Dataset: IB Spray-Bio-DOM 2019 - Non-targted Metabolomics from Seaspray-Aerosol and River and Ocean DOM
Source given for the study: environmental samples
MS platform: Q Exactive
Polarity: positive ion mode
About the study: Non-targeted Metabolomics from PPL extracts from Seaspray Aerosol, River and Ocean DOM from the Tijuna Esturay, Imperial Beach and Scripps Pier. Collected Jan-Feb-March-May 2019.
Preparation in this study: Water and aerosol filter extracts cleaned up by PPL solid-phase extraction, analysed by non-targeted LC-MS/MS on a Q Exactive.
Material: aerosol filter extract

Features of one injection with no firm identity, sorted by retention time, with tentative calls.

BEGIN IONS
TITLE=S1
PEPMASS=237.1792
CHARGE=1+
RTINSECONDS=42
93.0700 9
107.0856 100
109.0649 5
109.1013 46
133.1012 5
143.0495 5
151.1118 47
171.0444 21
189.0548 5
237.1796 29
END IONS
Unknown.

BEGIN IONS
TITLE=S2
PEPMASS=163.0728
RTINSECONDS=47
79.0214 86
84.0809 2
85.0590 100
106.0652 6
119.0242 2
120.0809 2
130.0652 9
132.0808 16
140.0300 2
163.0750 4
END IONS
Low-mass fragments fit 106.0652 C7H8N+.

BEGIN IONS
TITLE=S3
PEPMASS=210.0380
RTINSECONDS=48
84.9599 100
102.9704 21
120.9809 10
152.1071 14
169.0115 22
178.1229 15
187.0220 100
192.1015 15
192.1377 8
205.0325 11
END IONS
Unassigned.

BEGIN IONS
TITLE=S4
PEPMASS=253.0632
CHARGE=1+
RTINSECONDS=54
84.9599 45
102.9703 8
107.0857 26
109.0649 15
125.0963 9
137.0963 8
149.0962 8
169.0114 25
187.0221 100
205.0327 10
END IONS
Low-mass fragments fit 149.0962 C10H13O+, 137.0963 C9H13O+, 125.0963 C8H13O+, 109.0649 C7H9O+, 107.0857 C8H11+.

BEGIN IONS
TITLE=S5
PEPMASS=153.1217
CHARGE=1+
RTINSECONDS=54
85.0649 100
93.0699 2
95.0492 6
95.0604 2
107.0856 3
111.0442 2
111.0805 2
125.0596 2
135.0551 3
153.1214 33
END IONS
No annotation.

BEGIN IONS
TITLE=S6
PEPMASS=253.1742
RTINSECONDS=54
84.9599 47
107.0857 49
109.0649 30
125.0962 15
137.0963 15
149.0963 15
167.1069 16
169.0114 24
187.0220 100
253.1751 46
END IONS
Low-mass fragments fit 107.0857 C8H11+.

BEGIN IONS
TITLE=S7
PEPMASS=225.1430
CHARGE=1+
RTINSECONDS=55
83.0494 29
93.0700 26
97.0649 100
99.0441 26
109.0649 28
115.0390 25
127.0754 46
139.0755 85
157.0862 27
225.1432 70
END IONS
Low-mass fragments fit 93.0700 C7H9+.

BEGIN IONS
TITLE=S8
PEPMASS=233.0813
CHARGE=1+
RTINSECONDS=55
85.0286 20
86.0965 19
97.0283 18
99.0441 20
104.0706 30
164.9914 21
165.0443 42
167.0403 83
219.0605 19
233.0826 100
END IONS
Low-mass fragments fit 104.0706 C4H10NO2+, 99.0441 C5H7O2+, 97.0283 C5H5O2+, 86.0965 C5H12N+, 85.0286 C4H5O2+.

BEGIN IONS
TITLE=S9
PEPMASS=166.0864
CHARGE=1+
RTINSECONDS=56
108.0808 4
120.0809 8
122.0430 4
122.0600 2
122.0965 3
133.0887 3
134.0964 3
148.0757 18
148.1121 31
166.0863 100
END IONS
Composition C9H12NO2+; not identified further. This scan alone may not settle the call.

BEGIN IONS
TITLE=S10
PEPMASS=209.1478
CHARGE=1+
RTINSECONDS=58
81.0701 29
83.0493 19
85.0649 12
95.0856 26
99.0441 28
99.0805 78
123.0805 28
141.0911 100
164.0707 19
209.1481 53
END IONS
No confident match or formula.

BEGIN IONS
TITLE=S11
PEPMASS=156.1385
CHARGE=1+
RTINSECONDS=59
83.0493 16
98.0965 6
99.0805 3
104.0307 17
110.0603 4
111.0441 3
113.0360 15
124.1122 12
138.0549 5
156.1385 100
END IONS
Ion C9H18NO+, likely [M+H]+ of C9H17NO; structure open.

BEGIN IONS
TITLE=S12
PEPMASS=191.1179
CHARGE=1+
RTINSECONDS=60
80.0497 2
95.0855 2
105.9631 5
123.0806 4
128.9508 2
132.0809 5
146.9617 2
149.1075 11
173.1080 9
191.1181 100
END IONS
[M+H]+ of C11H14N2O; probably N-Acetylnornicotine, CC(=O)N1CCCC1c1cccnc1 or a near isomer. (p = 0.76).
Peaks: 191.1181 C11H15N2O+ precursor | 173.1080 C11H13N2+ (H2O lost) | 149.1075 C9H13N2+ (C2H2O lost) | 132.0809 C9H10N+ (C2H5NO lost) | 123.0806 C8H11O+ (C3H4N2 lost) | 95.0855 C7H11+ (C4H4N2O lost) | 80.0497 C5H6N+
Possible structures for C11H14N2O [M+H]+ (probability): N-Acetylnornicotine, CC(=O)N1CCCC1c1cccnc1, p=0.36 | none of these, p=0.64

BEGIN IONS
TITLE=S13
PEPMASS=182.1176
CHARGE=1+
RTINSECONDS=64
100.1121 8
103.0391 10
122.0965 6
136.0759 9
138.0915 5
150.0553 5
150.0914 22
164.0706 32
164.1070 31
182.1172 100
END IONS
Composition C10H16NO2+; not identified further. (p = 0.99).
Peaks: 182.1172 C10H16NO2+ precursor | 164.1070 C10H14NO+ (H2O lost) | 150.0914 C9H12NO+ (CH4O lost) | 138.0915 C8H12NO+ (C2H4O lost) | 136.0759 C8H10NO+ (C2H6O lost) | 122.0965 C8H12N+ (C2H4O2 lost) | 100.1121 C6H14N+ (C4H2O2 lost)

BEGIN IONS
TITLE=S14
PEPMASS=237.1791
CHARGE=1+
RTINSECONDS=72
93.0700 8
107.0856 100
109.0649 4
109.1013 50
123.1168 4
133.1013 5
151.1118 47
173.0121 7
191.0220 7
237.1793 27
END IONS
Not annotated.

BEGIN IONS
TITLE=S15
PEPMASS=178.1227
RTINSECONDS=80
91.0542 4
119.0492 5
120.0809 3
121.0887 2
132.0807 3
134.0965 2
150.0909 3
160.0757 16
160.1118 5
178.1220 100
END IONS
Composition C11H16NO+; not identified further. (p = 1.00).
Peaks: 178.1220 C11H16NO+ precursor | 160.1118 C11H14N+ (H2O lost) | 150.0909 C9H12NO+ (C2H4 lost) | 134.0965 C9H12N+ (C2H4O lost) | 132.0807 C9H10N+ (C2H6O lost) | 120.0809 C8H10N+ (C3H6O lost) | 119.0492 C8H7O+ (C3H9N lost) | 91.0542 C7H7+ (C4H9NO lost)

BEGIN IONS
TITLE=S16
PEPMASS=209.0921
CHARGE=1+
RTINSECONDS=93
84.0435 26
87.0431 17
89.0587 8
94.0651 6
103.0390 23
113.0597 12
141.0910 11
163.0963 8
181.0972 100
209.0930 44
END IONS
Ion C10H13N2O3+, likely [M+H]+ of C10H12N2O3; structure open. (p = 0.82).
Peaks: 209.0930 C10H13N2O3+ precursor | 181.0972 C9H13N2O2+ (CO lost) | 141.0910 C8H13O2+ (C2N2O lost) | 113.0597 C6H9O2+ (C4H4N2O lost) | 103.0390 C4H7O3+ | 94.0651 C6H8N+ | 84.0435 C4H6NO+

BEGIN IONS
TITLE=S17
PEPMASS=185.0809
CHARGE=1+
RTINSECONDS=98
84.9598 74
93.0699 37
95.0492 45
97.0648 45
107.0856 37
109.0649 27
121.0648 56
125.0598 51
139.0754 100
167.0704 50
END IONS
Ion C9H13O4+, likely [M+H]+ of C9H12O4; structure open. (p = 0.79).
Peaks: 167.0704 C9H11O3+ (H2O lost) | 139.0754 C8H11O2+ (CH2O2 lost) | 125.0598 C7H9O2+ (C2H4O2 lost) | 121.0648 C8H9O+ (CH2O2 + H2O lost) | 109.0649 C7H9O+ (C2H4O3 lost) | 107.0856 C8H11+ (CH2O4 lost) | 97.0648 C6H9O+ (C3H4O3 lost) | 95.0492 C6H7O+ (C3H6O3 lost) | 93.0699 C7H9+ (C2H4O4 lost)

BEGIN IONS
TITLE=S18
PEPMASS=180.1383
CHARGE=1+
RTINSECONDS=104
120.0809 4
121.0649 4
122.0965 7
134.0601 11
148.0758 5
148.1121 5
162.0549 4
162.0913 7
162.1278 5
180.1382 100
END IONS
Composition C11H18NO+; not identified further. (p = 0.99).
Peaks: 180.1382 C11H18NO+ precursor | 162.1278 C11H16N+ (H2O lost) | 148.1121 C10H14N+ (CH4O lost) | 122.0965 C8H12N+ (C3H6O lost) | 121.0649 C8H9O+ (C3H9N lost) | 120.0809 C8H10N+ (C3H8O lost)

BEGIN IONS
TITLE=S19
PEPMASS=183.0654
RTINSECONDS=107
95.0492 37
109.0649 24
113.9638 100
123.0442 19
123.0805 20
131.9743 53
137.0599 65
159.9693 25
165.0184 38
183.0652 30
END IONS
Composition C9H11O4+; not identified further.

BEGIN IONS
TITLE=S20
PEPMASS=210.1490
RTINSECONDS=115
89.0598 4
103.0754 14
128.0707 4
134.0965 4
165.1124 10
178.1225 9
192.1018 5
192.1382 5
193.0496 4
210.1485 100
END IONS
Tentative composition C12H20NO2+. (p = 0.83).
Peaks: 210.1485 C12H20NO2+ precursor | 192.1382 C12H18NO+ (H2O lost) | 178.1225 C11H16NO+ (CH4O lost) | 134.0965 C9H12N+ (C3H8O2 lost) | 128.0707 C6H10NO2+ (C6H10 lost) | 103.0754 C5H11O2+

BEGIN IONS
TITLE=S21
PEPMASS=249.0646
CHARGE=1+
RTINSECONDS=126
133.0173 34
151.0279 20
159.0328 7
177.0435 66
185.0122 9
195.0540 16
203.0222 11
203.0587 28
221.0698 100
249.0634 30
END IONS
Probably not a sample metabolite as such: calcium adduct ion, CaC8H17O6+. (p = 0.62)

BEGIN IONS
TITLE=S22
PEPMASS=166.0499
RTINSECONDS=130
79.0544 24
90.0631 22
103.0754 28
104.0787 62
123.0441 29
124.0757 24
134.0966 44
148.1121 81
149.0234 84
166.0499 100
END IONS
Composition C8H8NO3+; not identified further.

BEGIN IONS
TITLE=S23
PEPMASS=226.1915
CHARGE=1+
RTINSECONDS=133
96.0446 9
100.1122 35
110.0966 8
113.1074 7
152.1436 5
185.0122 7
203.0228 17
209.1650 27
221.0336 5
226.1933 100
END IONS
Neutral losses: NH3 to 209.1650. Low-mass fragments fit 152.1436 C10H18N+, 113.1074 C6H13N2+, 110.0966 C7H12N+, 100.1122 C6H14N+, 96.0446 C5H6NO+.

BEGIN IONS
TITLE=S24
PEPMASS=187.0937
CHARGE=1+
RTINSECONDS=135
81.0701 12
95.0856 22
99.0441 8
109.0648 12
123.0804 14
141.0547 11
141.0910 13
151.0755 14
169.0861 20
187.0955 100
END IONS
Tentative composition C7H16NaO4+. Another ion of the same compound would help confirm this.

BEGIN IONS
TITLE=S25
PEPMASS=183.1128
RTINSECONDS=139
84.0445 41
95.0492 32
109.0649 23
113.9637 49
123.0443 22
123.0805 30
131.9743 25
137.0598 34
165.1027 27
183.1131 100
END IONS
Tentative composition C9H15N2O2+. (p = 0.65).
Peaks: 183.1131 C9H15N2O2+ precursor | 165.1027 C9H13N2O+ (H2O lost) | 137.0598 C8H9O2+ (CH6N2 lost) | 123.0805 C8H11O+ (CH4N2O lost) | 123.0443 C7H7O2+ (C2H8N2 lost) | 109.0649 C7H9O+ (C2H6N2O lost) | 95.0492 C6H7O+ (C3H8N2O lost) | 84.0445 C4H6NO+ (C5H9NO lost)

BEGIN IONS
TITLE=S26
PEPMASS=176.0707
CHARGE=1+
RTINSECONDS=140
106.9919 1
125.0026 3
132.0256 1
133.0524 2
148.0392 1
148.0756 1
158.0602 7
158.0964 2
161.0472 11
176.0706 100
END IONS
Ion C10H10NO2+, likely [M+H]+ of C10H9NO2; structure open. (p = 0.86).
Peaks: 176.0706 C10H10NO2+ precursor | 161.0472 C9H7NO2+• | 158.0602 C10H8NO+ (H2O lost) | 148.0756 C9H10NO+ (CO lost) | 148.0392 C8H6NO2+ (C2H4 lost) | 133.0524 C8H7NO+•

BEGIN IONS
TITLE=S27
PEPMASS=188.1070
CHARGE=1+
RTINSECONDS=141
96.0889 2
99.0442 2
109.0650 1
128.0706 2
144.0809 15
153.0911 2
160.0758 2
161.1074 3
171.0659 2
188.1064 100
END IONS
Tentative composition C12H14NO+. (p = 0.67).
Peaks: 188.1064 C12H14NO+ precursor | 160.0758 C10H10NO+ (C2H4 lost) | 144.0809 C10H10N+ (C2H4O lost) | 109.0650 C7H9O+ (C5H5N lost)

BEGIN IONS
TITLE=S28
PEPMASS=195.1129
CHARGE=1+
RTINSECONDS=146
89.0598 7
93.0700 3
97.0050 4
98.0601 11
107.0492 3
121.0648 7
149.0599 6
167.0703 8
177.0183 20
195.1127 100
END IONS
Composition C10H15N2O2+; not identified further. (p = 0.98).
Peaks: 195.1127 C10H15N2O2+ precursor | 149.0599 C9H9O2+ (CH6N2 lost) | 121.0648 C8H9O+ (C2H6N2O lost) | 107.0492 C7H7O+ (C3H8N2O lost) | 98.0601 C5H8NO+ (C5H7NO lost) | 93.0700 C7H9+

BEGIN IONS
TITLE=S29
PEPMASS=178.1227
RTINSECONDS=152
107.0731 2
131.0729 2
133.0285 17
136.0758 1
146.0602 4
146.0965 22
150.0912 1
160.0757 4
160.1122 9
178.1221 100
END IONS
Ion C11H16NO+, likely [M+H]+ of C11H15NO; structure open. (p = 0.74).
Peaks: 178.1221 C11H16NO+ precursor | 160.1122 C11H14N+ (H2O lost) | 150.0912 C9H12NO+ (C2H4 lost) | 146.0965 C10H12N+ (CH4O lost) | 136.0758 C8H10NO+ (C3H6 lost)

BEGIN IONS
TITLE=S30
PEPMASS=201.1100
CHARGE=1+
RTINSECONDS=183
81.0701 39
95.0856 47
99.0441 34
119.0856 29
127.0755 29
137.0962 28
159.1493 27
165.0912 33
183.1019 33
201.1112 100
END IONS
Tentatively 2-[2-(2-Ethoxyethoxy)ethoxy]ethanol, CCOCCOCCOCCO or a related isomer (C8H18O4, [M+Na]+). Likely class: Organooxygen compounds. Another ion of the same compound would help confirm this. (p = 0.52).
Peaks: 201.1112 C8H18NaO4+ precursor | 127.0755 C7H11O2+ (CH7NaO2 lost) | 99.0441 C5H7O2+ | 95.0856 C7H11+ | 81.0701 C6H9+
